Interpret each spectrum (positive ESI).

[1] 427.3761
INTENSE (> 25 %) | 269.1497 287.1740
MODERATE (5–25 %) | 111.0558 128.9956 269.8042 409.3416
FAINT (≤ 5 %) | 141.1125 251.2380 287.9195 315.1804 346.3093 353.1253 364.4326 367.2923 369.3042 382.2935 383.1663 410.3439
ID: Composition C26H51O4+; not identified further. This scan alone may not settle the call. Some main peaks are unassigned, so the spectrum may be mixed. RT = 6.5 min

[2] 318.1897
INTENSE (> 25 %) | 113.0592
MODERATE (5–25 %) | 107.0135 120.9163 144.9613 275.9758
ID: Formula candidates: C15H28NO6+ (score 0.13, explains 46%). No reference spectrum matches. RT = 6.5 min

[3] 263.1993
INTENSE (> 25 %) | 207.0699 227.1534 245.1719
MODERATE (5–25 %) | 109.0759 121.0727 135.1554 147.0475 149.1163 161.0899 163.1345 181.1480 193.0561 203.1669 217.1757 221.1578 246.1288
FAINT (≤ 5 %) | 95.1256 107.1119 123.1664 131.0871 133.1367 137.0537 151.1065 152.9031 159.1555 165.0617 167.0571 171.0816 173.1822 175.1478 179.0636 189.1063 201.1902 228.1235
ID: Composition C17H27O2+; not identified further. This scan alone may not settle the call. Some main peaks are unassigned, so the spectrum may be mixed. RT = 6.6 min

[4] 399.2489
INTENSE (> 25 %) | 98.9838 [H4O4P+] 101.0957 [C6H13O+] 143.0098 [C2H8O5P+] 199.0719 [C6H16O5P+]
MODERATE (5–25 %) | 101.0592 [C5H9O2+] 111.0434 [C6H7O2+] 124.9993 [C2H6O4P+] 129.0539 [C6H9O3+] 213.0535 299.1593 [C12H28O6P+]
FAINT (≤ 5 %) | 91.0969 97.0601 147.1594 215.7891 240.1220 243.0996 244.2555 258.3065 287.0599 296.2941 302.7359 347.1998
ID: Likely Tri(butoxyethyl)phosphate, CCCCOCCOP(=O)(OCCOCCCC)OCCOCCCC or a close isomer (C18H39O7P, [M+H]+). Class: Organic phosphoric acids and derivatives. RT = 6.6 min.
Possible structures for C18H39O7P [M+H]+ (probability): Tri(butoxyethyl)phosphate, CCCCOCCOP(=O)(OCCOCCCC)OCCOCCCC: 0.44; not listed: 0.56

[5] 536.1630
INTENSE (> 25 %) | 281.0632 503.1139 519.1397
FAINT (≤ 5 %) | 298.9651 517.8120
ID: Likely siloxane background ion. This scan alone may not settle the call. RT = 6.7 min

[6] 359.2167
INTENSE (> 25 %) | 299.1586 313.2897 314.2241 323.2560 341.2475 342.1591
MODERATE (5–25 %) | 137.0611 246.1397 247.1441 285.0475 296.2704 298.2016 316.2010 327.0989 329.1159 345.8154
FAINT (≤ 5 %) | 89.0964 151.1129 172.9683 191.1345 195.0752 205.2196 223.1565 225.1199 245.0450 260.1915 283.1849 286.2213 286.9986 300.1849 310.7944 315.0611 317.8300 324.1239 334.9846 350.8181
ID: Ion formula probably C20H32NaO4+. Some main peaks are unassigned, so the spectrum may be mixed. RT = 6.7 min

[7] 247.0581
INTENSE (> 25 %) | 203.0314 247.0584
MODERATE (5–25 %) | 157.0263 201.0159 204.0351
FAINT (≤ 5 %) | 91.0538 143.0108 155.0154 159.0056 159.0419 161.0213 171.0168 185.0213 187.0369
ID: Precursor loses C2H6O to 201.0159. Formula candidates: C7H12N4O4P+ (score 0.37, explains 82%). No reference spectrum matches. RT = 6.8 min

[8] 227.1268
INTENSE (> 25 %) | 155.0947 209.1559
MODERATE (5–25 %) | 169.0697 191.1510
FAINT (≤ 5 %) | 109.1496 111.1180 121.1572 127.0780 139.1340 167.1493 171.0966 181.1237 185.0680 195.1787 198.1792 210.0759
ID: Ion formula probably C12H19O4+. This scan alone may not settle the call. Some main peaks are unassigned, so the spectrum may be mixed. RT = 7.0 min

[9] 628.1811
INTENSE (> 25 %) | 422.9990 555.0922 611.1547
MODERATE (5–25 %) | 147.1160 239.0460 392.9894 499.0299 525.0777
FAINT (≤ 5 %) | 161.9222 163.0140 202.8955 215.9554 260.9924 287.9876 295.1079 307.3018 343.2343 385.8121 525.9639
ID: Precursor loses NH3 to 611.1547. By mass alone: 147.1160 C11H15+. Formula candidates: C31H36BrFN3O5+ (score 0.25, explains 92%). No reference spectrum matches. RT = 7.0 min

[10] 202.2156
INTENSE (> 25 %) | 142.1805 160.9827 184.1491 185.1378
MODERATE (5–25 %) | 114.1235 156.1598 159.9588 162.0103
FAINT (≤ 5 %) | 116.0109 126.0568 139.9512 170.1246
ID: Ion formula probably C12H28NO+. Some main peaks are unassigned, so the spectrum may be mixed. RT = 7.1 min

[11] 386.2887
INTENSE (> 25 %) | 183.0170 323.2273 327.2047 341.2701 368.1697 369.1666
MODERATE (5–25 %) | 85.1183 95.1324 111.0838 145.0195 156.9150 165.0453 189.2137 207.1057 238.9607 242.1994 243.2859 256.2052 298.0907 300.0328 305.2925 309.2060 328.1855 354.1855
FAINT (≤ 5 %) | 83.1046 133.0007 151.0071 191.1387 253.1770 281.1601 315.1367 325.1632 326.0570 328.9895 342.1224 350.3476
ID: Ion formula probably C21H40NO5+. This scan alone may not settle the call. RT = 7.1 min

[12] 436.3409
INTENSE (> 25 %) | 91.0540 [C7H7+] 93.0696 [C7H9+] 95.0850 [C7H11+] 98.9837 100.1119 [C6H14N+] 105.0692 [C8H9+] 107.0850 [C8H11+] 109.1012 [C8H13+] 119.0850 [C9H11+] 121.1004 [C9H13+] 131.0855 [C10H11+] 133.1006 [C10H13+] 135.1162 [C10H15+] 144.1011 [C7H14NO2+] 145.0487 [C6H9O4+] 145.1001 [C11H13+] 147.1160 [C11H15+] 159.1172 161.1313 [C12H17+] 215.1793 [C16H23+]
MODERATE (5–25 %) | 123.1154 [C9H15+] 123.8920 133.9260 136.8493 137.1376 149.0240 183.0388 204.0631 233.0987 302.0762 392.2598 413.4420 427.2049
ID: Ion formula probably C26H46NO4+. This scan alone may not settle the call. RT = 7.2 min.
Possible structures for C26H42O4 [M+NH4]+ (probability): Maxacalcitol, C=C1C(=CC=C2CCCC3(C)C2CCC3C(C)OCCC(C)(C)O)CC(O)CC1O: 0.15; not listed: 0.85

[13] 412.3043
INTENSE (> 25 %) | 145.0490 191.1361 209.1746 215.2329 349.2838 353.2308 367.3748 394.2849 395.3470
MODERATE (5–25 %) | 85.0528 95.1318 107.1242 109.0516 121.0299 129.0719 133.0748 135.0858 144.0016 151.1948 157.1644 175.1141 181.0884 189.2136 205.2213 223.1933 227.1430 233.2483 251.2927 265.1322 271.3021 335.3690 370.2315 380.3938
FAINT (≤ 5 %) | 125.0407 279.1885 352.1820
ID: Precursor loses C3H9N to 353.2308. By mass alone: 133.0748 C8H9N2+. Formula: undetermined. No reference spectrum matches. RT = 7.3 min

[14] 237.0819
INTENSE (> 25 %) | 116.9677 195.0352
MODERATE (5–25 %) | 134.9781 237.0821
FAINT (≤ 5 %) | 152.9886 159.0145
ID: Reads as calcium adduct ion (CaC8H21O3S+). RT = 7.4 min

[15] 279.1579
INTENSE (> 25 %) | 95.0852 [C7H11+] 109.1008 [C8H13+] 123.1163 [C9H15+] 137.1319 [C10H17+] 149.0226 [C8H5O3+]
MODERATE (5–25 %) | 93.0695 [C7H9+] 107.0851 [C8H11+] 119.0852 [C9H11+] 121.1007 [C9H13+] 123.0799 [C8H11O+] 131.0849 [C10H11+] 133.1005 [C10H13+] 135.1163 [C10H15+] 145.1007 [C11H13+] 147.1163 [C11H15+] 149.0950 [C10H13O+] 149.1317 [C11H17+] 151.1474 [C11H19+] 159.1161 [C12H15+] 161.1313 [C12H17+] 163.1111 [C11H15O+] 163.1473 [C12H19+] 165.1627 [C12H21+] 173.1319 [C13H17+] 177.1270 [C12H17O+] 177.1622 [C13H21+] 181.1200 187.1485 [C14H19+] 191.1423 [C13H19O+] 195.1370 [C12H19O2+] 205.1579 [C14H21O+] 209.1526 [C13H21O2+] 223.1683 [C14H23O2+] 243.2101 261.2206
FAINT (≤ 5 %) | 201.0457
ID: C16H23O4+; most likely C16H22O4 as [M+H]+. No structure assigned. Class: Benzene and substituted derivatives. RT = 7.5 min.
Possible structures for C16H22O4 [M+H]+ (probability): Dibutyl phthalate, CCCCOC(=O)c1ccccc1C(=O)OCCCC: 0.30; Diisobutyl phthalate, CC(C)COC(=O)c1ccccc1C(=O)OCC(C)C: 0.10; MEHP, CCCCC(CC)COC(=O)c1ccccc1C(=O)O: 0.04; not listed: 0.56

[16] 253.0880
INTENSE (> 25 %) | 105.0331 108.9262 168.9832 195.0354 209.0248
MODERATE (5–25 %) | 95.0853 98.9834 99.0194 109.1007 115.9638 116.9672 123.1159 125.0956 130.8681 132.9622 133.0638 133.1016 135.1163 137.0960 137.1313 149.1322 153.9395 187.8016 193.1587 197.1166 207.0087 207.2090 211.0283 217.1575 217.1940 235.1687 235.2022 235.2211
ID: By mass alone: 149.1322 C11H17+, 137.0960 C9H13O+, 135.1163 C10H15+, 133.1016 C10H13+, 123.1159 C9H15+, 109.1007 C8H13+, 95.0853 C7H11+. Formula: undetermined. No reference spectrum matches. RT = 7.5 min

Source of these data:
Organism: Mus musculus
MS platform: LTQ Orbitrap Velos Pro
Study design: Lipidomics of mouse lung after infection with wild-type or mutant H7N9 influenza virus, compared with mock inoculation. Lungs were collected at 1, 2, 4 and 7 days after infection with about 5 biological replicates per group.
Sample: method: lipidomics LC-MS/MS positive mode, LTQ Orbitrap Velos Pro; time: 2 days; material: lung
Title: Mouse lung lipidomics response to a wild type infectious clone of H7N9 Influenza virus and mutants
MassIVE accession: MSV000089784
